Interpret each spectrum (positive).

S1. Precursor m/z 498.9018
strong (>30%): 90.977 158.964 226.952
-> Probably not a sample metabolite as such: salt cluster ion, C7H3O10F6Na6+. (p = 0.96). RT 1642 s.

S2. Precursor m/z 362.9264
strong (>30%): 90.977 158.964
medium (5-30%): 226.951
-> Probably not a sample metabolite as such: salt cluster ion, C5H5O10Na6+. (p = 0.94). RT 1642 s.

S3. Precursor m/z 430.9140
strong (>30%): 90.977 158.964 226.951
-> Probably not a sample metabolite as such: salt cluster ion, C6H6O12Na7+. (p = 0.84). RT 1642 s.

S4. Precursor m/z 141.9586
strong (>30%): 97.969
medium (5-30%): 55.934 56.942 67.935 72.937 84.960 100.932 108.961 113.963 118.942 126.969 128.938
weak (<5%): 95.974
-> Likely inorganic or metal-containing ion. (p = 0.80). RT 1646 s.

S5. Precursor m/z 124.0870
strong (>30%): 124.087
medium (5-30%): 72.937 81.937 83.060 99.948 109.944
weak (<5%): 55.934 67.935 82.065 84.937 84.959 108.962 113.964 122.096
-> Tentative composition C6H10N3+. This spectrum alone may not be enough to confirm it. RT 1648 s.

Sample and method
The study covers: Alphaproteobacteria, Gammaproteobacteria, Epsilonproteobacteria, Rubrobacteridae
Mass spectrometer: maXis
Study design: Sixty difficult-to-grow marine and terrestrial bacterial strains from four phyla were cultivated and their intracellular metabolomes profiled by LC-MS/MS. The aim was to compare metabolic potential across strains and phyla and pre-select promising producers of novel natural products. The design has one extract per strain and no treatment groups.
Sample metadata: material: bacterial cells; method: C18 reversed phase, positive ESI, maXis QToF; extract: acetone extract of biomass
Title: A metabolomics toolbox to assess and compare the metabolic potential of unexplored recalcitrant bacteria
MassIVE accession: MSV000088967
